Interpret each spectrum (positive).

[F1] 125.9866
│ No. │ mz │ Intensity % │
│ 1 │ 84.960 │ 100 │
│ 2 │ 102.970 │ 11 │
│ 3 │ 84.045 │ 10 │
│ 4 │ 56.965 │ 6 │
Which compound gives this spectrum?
Likely calcium adduct ion: CaC3H4NO2+. RT 8.4 min.

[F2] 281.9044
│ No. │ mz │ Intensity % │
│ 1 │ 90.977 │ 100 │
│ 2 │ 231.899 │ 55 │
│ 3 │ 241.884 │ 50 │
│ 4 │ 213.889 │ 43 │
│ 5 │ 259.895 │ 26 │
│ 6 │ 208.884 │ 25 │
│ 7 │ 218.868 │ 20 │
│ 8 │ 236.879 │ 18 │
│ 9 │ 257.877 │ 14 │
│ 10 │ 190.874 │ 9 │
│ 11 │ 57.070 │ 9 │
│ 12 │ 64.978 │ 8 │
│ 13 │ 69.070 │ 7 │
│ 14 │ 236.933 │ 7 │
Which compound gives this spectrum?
Likely inorganic or metal-containing ion. RT 8.5 min.

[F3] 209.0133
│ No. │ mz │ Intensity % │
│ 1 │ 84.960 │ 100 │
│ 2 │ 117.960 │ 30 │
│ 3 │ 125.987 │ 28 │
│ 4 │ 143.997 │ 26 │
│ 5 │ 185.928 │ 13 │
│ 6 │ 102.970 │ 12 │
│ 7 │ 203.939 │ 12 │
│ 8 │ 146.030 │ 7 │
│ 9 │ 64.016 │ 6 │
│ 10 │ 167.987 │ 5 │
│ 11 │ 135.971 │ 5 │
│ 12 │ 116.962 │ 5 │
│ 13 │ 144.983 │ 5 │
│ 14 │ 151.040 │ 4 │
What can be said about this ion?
Likely inorganic or metal-containing ion. A better scan would help confirm this. RT 8.5 min.

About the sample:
Source: Homo sapiens
Instrument: Q Exactive
Study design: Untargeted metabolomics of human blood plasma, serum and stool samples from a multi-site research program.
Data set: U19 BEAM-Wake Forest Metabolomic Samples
